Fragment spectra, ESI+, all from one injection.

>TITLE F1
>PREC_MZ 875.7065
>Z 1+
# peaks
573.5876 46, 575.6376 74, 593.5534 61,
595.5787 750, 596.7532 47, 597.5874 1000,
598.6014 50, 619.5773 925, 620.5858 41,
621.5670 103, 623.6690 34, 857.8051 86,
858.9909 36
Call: Ion formula C55H96NaO6+; adduct and structure open. Class: Glycerolipids. This scan alone may not settle the call. RT = 1622 s

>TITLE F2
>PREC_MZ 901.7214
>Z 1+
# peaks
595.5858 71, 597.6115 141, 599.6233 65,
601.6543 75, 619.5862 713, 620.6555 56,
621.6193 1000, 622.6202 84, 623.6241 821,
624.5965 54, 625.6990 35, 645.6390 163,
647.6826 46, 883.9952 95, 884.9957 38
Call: Ion formula C57H98NaO6+; adduct and structure open. This scan alone may not settle the call. RT = 1624 s

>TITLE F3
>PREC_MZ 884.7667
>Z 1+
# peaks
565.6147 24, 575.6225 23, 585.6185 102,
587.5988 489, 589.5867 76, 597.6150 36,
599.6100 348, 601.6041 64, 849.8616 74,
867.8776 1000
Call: Tentative composition C56H102NO6+. Much of the strong signal is not assigned to this ion. RT = 1627 s

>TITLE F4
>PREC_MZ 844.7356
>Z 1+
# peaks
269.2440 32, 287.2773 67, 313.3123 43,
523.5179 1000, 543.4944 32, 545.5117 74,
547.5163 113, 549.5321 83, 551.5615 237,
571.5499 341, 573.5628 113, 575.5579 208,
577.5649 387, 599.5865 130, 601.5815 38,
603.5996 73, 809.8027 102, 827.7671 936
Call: Ion formula C53H98NO6+; adduct and structure open. This scan alone may not settle the call. RT = 1628 s

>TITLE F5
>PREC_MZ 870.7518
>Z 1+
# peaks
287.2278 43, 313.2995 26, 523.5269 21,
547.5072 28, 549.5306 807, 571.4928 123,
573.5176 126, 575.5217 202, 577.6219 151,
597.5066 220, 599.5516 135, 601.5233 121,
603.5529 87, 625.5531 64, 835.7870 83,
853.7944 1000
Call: Tentative composition C55H100NO6+. RT = 1630 s

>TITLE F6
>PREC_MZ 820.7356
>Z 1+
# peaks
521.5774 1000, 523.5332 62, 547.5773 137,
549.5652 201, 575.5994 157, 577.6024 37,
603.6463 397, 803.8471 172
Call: Tentative composition C51H98NO6+. This scan alone may not settle the call. RT = 1632 s

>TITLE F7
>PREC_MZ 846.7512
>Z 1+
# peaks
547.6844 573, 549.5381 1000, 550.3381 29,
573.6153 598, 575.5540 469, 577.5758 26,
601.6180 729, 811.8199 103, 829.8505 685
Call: Tentative composition C53H100NO6+. This scan alone may not settle the call. RT = 1634 s

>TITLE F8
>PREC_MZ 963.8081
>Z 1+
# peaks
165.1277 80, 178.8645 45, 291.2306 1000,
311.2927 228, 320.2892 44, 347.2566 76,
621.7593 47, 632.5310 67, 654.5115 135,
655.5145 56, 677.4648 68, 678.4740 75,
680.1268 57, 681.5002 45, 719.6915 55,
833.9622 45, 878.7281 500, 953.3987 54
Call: Tentative composition C61H107N2O6+. Another ion of the same compound would help confirm this. RT = 1635 s.
Peak formulas, by exact mass: 165.1277 = C11H17O+ | 291.2306 = C19H31O2+ | 311.2927 = C20H39O2+ | 347.2566 = C22H35O3+

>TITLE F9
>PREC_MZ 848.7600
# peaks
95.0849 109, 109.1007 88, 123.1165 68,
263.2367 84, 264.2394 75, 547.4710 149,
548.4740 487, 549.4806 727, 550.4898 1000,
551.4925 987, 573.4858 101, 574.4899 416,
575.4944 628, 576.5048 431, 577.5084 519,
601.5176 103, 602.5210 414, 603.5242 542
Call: Ion formula C53H100NO6+; adduct and structure open. What was isolated is the M+2 isotope of that ion. RT = 1636 s

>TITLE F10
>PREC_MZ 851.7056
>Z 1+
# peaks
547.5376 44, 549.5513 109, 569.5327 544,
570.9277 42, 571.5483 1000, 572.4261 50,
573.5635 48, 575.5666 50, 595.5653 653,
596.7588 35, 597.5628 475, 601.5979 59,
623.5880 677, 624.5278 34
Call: Tentative composition C53H96NaO6+. This scan alone may not settle the call. RT = 1637 s

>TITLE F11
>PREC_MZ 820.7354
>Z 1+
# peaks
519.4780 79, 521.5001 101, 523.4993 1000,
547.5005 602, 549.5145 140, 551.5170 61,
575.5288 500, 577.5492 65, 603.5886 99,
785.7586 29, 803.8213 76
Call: Ion formula C51H98NO6+; adduct and structure open. This scan alone may not settle the call. RT = 1642 s

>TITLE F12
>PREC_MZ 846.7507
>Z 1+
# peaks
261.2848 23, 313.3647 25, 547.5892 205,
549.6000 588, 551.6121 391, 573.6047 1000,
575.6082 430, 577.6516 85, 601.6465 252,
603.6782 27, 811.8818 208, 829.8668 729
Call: Tentative composition C53H100NO6+. RT = 1643 s

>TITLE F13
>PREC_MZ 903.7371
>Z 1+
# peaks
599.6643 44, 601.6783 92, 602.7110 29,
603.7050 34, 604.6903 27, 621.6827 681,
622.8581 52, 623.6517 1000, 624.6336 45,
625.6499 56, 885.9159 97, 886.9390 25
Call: Ion formula C57H100NaO6+; adduct and structure open. This scan alone may not settle the call. RT = 1643 s

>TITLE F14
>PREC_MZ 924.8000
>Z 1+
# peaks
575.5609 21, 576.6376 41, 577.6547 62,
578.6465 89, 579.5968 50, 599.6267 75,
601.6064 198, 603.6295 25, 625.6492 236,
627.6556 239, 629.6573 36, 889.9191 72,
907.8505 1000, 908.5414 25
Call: Ion formula C59H106NO6+; adduct and structure open. This scan alone may not settle the call. Much of the strong signal is not assigned to this ion. RT = 1646 s

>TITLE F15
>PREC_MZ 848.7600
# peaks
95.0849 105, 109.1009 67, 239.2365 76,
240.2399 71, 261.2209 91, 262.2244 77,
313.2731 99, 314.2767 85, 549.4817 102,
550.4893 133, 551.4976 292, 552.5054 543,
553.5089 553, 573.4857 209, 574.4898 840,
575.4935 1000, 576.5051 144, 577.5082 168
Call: Ion formula C53H100NO6+; adduct and structure open. What was isolated is the M+2 isotope of that ion. RT = 1647 s

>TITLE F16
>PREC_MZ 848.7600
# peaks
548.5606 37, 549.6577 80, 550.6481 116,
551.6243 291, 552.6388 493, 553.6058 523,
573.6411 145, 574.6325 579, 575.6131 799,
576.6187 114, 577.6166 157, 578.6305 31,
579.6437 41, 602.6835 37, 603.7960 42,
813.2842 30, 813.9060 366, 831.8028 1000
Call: Tentative composition C53H100NO6+. What was isolated is the M+2 isotope of that ion. RT = 1647 s

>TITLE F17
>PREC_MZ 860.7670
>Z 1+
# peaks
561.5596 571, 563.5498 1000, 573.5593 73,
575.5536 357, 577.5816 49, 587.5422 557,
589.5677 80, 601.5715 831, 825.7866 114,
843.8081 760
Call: Tentative composition C54H102NO6+. This scan alone may not settle the call. RT = 1652 s

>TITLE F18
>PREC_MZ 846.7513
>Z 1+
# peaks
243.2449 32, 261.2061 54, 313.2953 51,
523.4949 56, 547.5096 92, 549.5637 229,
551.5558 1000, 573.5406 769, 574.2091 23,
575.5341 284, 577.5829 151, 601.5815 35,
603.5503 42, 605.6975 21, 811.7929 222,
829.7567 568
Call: Ion formula C53H100NO6+; adduct and structure open. This scan alone may not settle the call. RT = 1653 s

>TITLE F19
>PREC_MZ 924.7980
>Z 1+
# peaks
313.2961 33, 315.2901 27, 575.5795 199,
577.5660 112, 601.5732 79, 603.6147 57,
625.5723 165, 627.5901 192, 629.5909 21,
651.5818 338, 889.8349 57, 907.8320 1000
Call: Tentative composition C59H106NO6+. RT = 1654 s

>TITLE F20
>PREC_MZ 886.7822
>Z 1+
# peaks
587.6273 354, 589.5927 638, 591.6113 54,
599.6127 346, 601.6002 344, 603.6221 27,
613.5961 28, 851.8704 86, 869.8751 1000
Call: Tentative composition C56H104NO6+. Much of the strong signal is not assigned to this ion. RT = 1654 s

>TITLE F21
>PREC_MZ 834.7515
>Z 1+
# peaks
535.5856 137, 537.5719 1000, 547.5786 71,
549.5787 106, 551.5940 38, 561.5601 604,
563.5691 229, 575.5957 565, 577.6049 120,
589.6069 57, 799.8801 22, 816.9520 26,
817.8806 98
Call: Ion formula C52H100NO6+; adduct and structure open. This scan alone may not settle the call. RT = 1654 s

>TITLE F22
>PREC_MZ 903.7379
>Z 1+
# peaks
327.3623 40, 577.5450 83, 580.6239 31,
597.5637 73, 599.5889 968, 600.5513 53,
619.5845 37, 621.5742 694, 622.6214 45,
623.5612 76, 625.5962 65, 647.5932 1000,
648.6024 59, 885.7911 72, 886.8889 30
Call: Ion formula C57H100NaO6+; adduct and structure open. This scan alone may not settle the call. RT = 1660 s

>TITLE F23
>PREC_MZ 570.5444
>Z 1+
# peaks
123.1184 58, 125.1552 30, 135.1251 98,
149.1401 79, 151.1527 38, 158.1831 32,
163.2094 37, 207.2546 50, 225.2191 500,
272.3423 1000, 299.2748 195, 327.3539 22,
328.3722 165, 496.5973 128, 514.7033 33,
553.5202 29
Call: Tentative composition C35H72NO4+. This scan alone may not settle the call. RT = 1661 s

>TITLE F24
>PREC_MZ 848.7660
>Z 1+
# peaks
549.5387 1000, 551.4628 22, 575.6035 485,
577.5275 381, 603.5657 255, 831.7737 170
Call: Ion formula C53H102NO6+; adduct and structure open. This scan alone may not settle the call. RT = 1662 s

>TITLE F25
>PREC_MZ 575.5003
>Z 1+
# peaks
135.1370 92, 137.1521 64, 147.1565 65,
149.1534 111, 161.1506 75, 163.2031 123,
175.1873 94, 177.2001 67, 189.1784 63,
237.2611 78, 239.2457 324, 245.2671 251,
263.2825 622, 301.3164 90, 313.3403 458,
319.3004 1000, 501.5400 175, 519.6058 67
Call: Tentative composition C37H67O4+. This scan alone may not settle the call. RT = 1666 s

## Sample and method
Species: Homo sapiens
Mass spectrometer: LTQ Velos ETD
Preparation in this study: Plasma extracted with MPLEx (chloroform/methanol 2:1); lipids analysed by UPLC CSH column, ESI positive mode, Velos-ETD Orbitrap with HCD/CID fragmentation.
Material: blood plasma
Method: LC-MS/MS lipidomics, positive mode
Project: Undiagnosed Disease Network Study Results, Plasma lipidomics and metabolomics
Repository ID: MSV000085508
